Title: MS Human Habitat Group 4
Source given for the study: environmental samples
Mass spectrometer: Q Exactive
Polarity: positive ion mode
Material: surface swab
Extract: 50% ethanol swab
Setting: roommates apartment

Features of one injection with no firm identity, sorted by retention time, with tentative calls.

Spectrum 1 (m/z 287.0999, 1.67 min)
287.100=100% "precursor", 270.073=18% "C13H13NNaO4+", 123.045=15%, 123.054=11%, 271.165=9%, 225.159=8%, 105.034=6% "C7H5O+", 152.032=6% "C5H7NNaO3+",
169.058=5% "C5H10N2NaO3+", 151.048=5% "C5H8N2NaO2+", 163.039=4% "C9H7O3+", 139.039=4% "C7H7O3+", 242.078=4% "C12H13NNaO3+", 271.078=3%
Which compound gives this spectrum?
[M+Na]+ of C13H16N2O4; a weak lead is Phenylacetylglutamine, NC(=O)CCC(NC(=O)Cc1ccccc1)C(=O)O or something close to it. Likely class: Carboxylic acids and derivatives. Confidence 0.68.
Possible structures for C13H16N2O4 [M+Na]+ (probability): Phenylacetylglutamine, NC(=O)CCC(NC(=O)Cc1ccccc1)C(=O)O (0.25); not listed (0.75)

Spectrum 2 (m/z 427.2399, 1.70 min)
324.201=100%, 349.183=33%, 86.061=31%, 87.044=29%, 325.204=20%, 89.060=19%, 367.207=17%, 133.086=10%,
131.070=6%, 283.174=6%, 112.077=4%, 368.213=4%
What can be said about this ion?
Small ions: 89.060 C4H9O2+, 87.044 C4H7O2+, 86.061 C4H8NO+. No formula scored well. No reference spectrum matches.

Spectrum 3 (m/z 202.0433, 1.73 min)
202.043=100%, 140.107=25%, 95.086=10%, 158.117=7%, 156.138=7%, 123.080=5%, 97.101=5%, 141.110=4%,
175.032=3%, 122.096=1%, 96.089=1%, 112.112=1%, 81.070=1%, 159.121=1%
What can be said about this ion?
Precursor loses HCN to 175.032. No formula scored well. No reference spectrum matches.

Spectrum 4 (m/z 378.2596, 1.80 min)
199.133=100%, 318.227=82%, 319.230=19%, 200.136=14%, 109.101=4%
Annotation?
Formula candidates: C17H36N3O6+ (77% of fragment height). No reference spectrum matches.

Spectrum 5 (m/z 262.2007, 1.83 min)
262.201=100% "precursor", 244.190=20% "C13H26NO3+", 157.076=14%, 175.087=8%, 116.071=7% "C5H10NO2+", 88.076=6% "C4H10NO+", 120.081=5% "C8H10N+", 221.092=5%,
245.194=4%, 106.087=4% "C4H12NO2+", 203.082=3%, 102.092=3% "C5H12NO+", 81.034=3% "C5H5O+", 245.093=2%
Identity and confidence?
Best ion formula, uncertain: C13H28NO4+. Confidence 0.80.
Possible structures for C13H27NO4 [M+H]+ (probability): 2-heptyl-2-(hydroxymethyl)piperidine-3,4,5-triol, CCCCCCCC1(CO)NCC(O)C(O)C1O (0.14); CCCCC(O)CCCC(=O)N(CCO)CCO (in silico) (0.03); CCCCCCC(O)CC(=O)N(CCO)CCO (in silico) (0.03); not listed (0.80)

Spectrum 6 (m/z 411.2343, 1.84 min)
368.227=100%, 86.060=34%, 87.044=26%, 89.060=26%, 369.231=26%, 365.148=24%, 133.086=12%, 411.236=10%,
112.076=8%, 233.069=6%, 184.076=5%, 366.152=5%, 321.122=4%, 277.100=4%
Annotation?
Small ions: 112.076 C6H10NO+, 89.060 C4H9O2+, 87.044 C4H7O2+, 86.060 C4H8NO+. No formula scored well. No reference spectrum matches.

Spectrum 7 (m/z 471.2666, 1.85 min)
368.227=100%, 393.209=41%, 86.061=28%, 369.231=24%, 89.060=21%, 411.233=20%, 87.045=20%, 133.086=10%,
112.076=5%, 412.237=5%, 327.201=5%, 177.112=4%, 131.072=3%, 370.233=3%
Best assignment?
Small ions: 112.076 C6H10NO+, 89.060 C4H9O2+, 87.045 C4H7O2+, 86.061 C4H8NO+. No formula scored well. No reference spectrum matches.

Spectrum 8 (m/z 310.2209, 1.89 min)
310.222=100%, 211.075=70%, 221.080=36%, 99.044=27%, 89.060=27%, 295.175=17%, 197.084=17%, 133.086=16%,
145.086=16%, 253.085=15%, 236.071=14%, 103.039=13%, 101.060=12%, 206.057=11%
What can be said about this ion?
Small ions: 103.039 C4H7O3+, 101.060 C5H9O2+, 99.044 C5H7O2+, 89.060 C4H9O2+. No formula scored well. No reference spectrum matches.

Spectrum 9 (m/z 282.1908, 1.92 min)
89.060=100% "C4H9O2+", 133.086=48%, 282.191=33% "precursor", 177.112=24%, 265.141=19%, 114.066=18%, 99.044=11% "C5H7O2+", 180.102=7% "C10H14NO2+",
95.050=6% "C6H7O+", 279.021=5%, 87.044=5% "C4H7O2+", 247.132=5%, 162.091=5%, 90.063=5%
Annotation?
Ion C12H28NO6+, likely [M+NH4]+ of C12H24O6; structure open. Confidence 0.77.
Possible structures (probability): 18-Crown-6, C1COCCOCCOCCOCCOCCO1 as [M+NH4]+ (0.42); NCCOCCOCCOCCOCCOCCO as [M+H]+ (0.11); not listed (0.47)

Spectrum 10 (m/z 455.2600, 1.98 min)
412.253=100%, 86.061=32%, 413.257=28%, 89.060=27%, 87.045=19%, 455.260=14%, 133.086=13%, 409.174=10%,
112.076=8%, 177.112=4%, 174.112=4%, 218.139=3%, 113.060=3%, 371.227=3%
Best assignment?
Precursor loses HNCO to 412.253. Small ions: 112.076 C6H10NO+, 89.060 C4H9O2+, 87.045 C4H7O2+, 86.061 C4H8NO+. No formula scored well. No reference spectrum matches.

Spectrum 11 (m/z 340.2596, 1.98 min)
322.248=100% "C18H32N3O2+", 340.259=99% "precursor", 209.165=59% "C12H21N2O+", 114.093=26%, 227.175=26% "C12H23N2O2+", 323.252=25%, 96.081=21% "C6H10N+", 89.060=18%,
297.190=17%, 133.086=14%, 113.109=10%, 210.168=9%, 87.045=9% "C4H7O2+", 103.076=9% "C5H11O2+"
What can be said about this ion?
Ion C18H34N3O3+, likely [M+H]+ of C18H33N3O3; structure open. Confidence 0.88.
Possible structures (probability): O=C1CCCCCNC(=O)CCCCCNC(=O)CCCCCN1 as [M+H]+ (0.47); 6-[6-(6-aminohexanoylamino)hexanoylamino]hexanoic acid, NCCCCCC(=O)NCCCCCC(=O)NCCCCCC(=O)O as [M+H-H2O]+ (0.09); not listed (0.44)

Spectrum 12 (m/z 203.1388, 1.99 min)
203.139=100% "precursor", 183.078=74%, 142.123=55% "C8H16NO+", 161.064=39%, 114.128=32% "C7H16N+", 89.035=26% "C2H5N2O2+", 87.056=20% "C3H7N2O+", 97.029=18% "C5H5O2+",
125.096=16% "C8H13O+", 99.081=15% "C6H11O+", 85.040=13% "C3H5N2O+", 143.107=11% "C8H15O2+", 139.051=11%, 107.086=10% "C8H11+"
Best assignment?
Ion formula C9H19N2O3+; adduct and structure open. Confidence 0.99.

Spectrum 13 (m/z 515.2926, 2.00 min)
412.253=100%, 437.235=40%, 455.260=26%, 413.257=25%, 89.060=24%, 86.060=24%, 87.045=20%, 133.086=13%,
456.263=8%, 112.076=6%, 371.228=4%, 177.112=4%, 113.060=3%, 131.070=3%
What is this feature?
Small ions: 112.076 C6H10NO+, 89.060 C4H9O2+, 87.045 C4H7O2+, 86.060 C4H8NO+. No formula scored well. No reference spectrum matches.

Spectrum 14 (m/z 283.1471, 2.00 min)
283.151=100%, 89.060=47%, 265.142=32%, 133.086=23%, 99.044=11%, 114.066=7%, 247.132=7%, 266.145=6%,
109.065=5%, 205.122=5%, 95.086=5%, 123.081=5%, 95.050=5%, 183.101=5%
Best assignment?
Small ions: 123.081 C8H11O+, 109.065 C7H9O+, 99.044 C5H7O2+, 95.086 C7H11+, 95.050 C6H7O+, 89.060 C4H9O2+. No formula scored well. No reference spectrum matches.

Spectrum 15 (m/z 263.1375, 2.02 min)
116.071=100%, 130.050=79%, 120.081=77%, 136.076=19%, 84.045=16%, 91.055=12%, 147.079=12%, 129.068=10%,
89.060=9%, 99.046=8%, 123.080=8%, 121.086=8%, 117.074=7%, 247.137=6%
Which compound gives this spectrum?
Small ions: 130.050 C5H8NO3+, 120.081 C8H10N+, 116.071 C5H10NO2+, 91.055 C7H7+, 89.060 C4H9O2+, 84.045 C4H6NO+. Formula candidates: C14H19N2O3+ (72% of fragment height). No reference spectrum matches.

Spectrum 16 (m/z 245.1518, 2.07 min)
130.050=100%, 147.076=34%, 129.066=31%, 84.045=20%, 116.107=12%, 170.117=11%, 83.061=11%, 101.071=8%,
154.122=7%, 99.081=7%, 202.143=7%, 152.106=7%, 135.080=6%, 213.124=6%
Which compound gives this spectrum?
Small ions: 101.071 C4H9N2O+, 99.081 C6H11O+, 84.045 C4H6NO+, 83.061 C4H7N2+. No formula scored well. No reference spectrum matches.

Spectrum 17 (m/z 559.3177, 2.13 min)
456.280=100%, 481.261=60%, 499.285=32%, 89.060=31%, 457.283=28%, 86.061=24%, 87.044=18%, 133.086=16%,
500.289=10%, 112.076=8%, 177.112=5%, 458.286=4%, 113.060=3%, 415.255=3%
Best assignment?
Small ions: 112.076 C6H10NO+, 89.060 C4H9O2+, 87.044 C4H7O2+, 86.061 C4H8NO+. No formula scored well. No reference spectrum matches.

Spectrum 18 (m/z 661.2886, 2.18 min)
143.070=100% "C7H11O3+", 97.029=70% "C5H5O2+", 113.060=67% "C6H9O2+", 85.029=50% "C4H5O2+", 185.081=45% "C9H13O4+", 203.091=36% "C9H15O5+", 155.072=19%, 181.050=18% "C9H9O4+",
127.039=14% "C6H7O3+", 87.045=11% "C4H7O2+", 144.075=9%, 101.061=8%, 81.035=7%, 109.030=6%
Annotation?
Best ion formula, uncertain: C27H49O18+. Confidence 0.81.

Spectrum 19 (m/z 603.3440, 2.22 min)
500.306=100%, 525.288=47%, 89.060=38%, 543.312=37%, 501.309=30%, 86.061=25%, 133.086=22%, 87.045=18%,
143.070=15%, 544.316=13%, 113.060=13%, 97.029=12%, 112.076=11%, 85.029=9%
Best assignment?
Small ions: 113.060 C6H9O2+, 112.076 C6H10NO+, 97.029 C5H5O2+, 89.060 C4H9O2+, 87.045 C4H7O2+, 86.061 C4H8NO+, 85.029 C4H5O2+. No formula scored well. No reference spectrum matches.

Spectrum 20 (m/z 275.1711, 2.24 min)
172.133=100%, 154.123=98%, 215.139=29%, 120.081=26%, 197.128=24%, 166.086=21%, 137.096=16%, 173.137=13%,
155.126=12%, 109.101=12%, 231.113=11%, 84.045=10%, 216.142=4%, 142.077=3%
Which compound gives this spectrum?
Small ions: 84.045 C4H6NO+. Formula candidates: C11H23N4O4+ (79% of fragment height). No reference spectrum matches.

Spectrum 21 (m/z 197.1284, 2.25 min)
137.096=100% "C9H13O+", 154.122=67% "C9H16NO+", 109.101=25% "C8H13+", 197.128=17% "precursor", 138.099=12%, 121.029=10%, 155.126=8%, 122.032=8%,
140.047=6%, 119.086=5% "C9H11+", 180.102=4% "C10H14NO2+", 95.086=4%, 93.070=3%
Annotation?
Ion C10H17N2O2+, likely [M+H]+ of C10H16N2O2; structure open. Confidence 0.80.

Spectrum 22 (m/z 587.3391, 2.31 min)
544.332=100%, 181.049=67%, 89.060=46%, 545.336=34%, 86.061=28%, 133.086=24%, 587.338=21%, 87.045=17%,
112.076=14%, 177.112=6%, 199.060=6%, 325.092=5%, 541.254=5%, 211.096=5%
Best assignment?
Precursor loses HNCO to 544.332. Small ions: 112.076 C6H10NO+, 89.060 C4H9O2+, 87.045 C4H7O2+, 86.061 C4H8NO+. No formula scored well. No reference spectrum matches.

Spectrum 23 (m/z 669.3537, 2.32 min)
609.320=100% "C24H41N12O7+", 669.353=88% "precursor", 610.324=40%, 566.313=28%, 551.305=12%, 567.320=8%, 249.115=6%, 89.061=5%,
611.336=5% "C24H43N12O7+", 133.087=5%, 167.072=5%, 143.072=4%, 181.051=4%
What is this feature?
[M+H]+ of C25H44N14O8; probably Capreomycin, NCCCC(N)CC(=O)NCC1NC(=O)C(CO)NC(=O)C(N)CNC(=O)C(C2CCN=C(N)N2)NC(=O)C(=CNC(N)=O)NC1=O or a near isomer. Confidence 0.71.
Possible structures for C25H44N14O8 [M+H]+ (probability): Capreomycin, NCCCC(N)CC(=O)NCC1NC(=O)C(CO)NC(=O)C(N)CNC(=O)C(C2CCN=C(N)N2)NC(=O)C(=CNC(N)=O)NC1=O (0.71); not listed (0.29)

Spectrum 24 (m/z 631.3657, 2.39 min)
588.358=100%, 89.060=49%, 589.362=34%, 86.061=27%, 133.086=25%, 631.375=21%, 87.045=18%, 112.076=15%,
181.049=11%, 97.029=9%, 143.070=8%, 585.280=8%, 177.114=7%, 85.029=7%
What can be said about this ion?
Small ions: 112.076 C6H10NO+, 97.029 C5H5O2+, 89.060 C4H9O2+, 87.045 C4H7O2+, 86.061 C4H8NO+, 85.029 C4H5O2+. No formula scored well. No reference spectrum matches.

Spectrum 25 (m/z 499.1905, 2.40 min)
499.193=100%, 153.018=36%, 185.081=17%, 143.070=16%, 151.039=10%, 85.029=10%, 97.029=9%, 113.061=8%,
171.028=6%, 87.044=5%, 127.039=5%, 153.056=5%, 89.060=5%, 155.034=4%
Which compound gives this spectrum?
Small ions: 127.039 C6H7O3+, 97.029 C5H5O2+, 89.060 C4H9O2+, 87.044 C4H7O2+, 85.029 C4H5O2+. Formula candidates: C22H31N2O11+ (91% of fragment height). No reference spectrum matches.

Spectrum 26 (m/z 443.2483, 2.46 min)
89.060=100% "C4H9O2+", 133.086=59%, 135.080=15% "C9H11O+", 177.112=13%, 87.045=9% "C4H7O2+", 187.111=6% "C13H15O+", 245.120=5%, 233.121=5%,
86.097=5%, 90.063=5%, 263.132=4%, 103.039=4% "C4H7O3+", 215.106=4% "C14H15O2+", 134.090=4%
What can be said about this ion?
Ion C19H39O11+, likely [M+H]+ of C19H38O11; structure open. Confidence 0.78.
Possible structures for C19H38O11 [M+H]+ (probability): O=C(O)CCOCCOCCOCCOCCOCCOCCOCCOCCO (0.18); COC(=O)COCCOCCOCCOCCOCCOCCOCCOCCO (0.06); not listed (0.76)

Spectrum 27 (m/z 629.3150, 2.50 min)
629.314=100% "precursor", 89.060=3% "C4H9O2+ from *CCOCCO", 181.049=2% "C9H9O4+", 588.359=2%, 137.060=1% "C8H9O2+", 133.087=1%, 87.045=1%, 249.116=1%,
611.335=1%, 99.046=1%
Best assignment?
[M+K]+ of C26H54O14, probably HO-PEG13-OH, OCCOCCOCCOCCOCCOCCOCCOCCOCCOCCOCCOCCOCCO. Another ion of the same compound would help confirm this. Confidence 0.78.

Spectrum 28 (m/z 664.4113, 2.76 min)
89.060=100% "C4H9O2+", 133.086=68%, 145.086=57% "C7H13O3+", 101.060=26% "C5H9O2+", 177.112=21%, 87.045=18% "C4H7O2+", 189.112=14% "C9H17O4+", 99.044=9% "C5H7O2+",
131.070=6% "C6H11O3+", 664.410=6% "precursor", 146.089=5%, 293.147=5%, 117.091=4% "C6H13O2+", 103.076=4%
Best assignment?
Ion C29H62NO15+, likely [M+NH4]+ of C29H58O15; structure open. Confidence 0.77.
Possible structures for C29H58O15 [M+NH4]+ (probability): CCOC(=O)CCOCCOCCOCCOCCOCCOCCOCCOCCOCCOCCOCCOCCO (0.48); OCCOCCOCCOCCOCCOCCOCCOCCOCCOCCOCCOCCOCCOCC1CO1 (0.06); CC1(C)OCC(COCOCCOCCOCCOCCOCCOCCOCCOCCOCCOCCOCCO)O1 (0.04); not listed (0.42)

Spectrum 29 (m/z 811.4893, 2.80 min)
89.060=100% "C4H9O2+", 133.086=61%, 87.045=23% "C4H7O2+", 177.112=15%, 103.039=10% "C4H7O3+", 131.070=6% "C6H11O3+", 134.089=4%, 175.096=4%,
90.063=4%, 117.091=4%
What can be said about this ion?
Best ion formula, uncertain: C36H75O19+. Confidence 0.73.
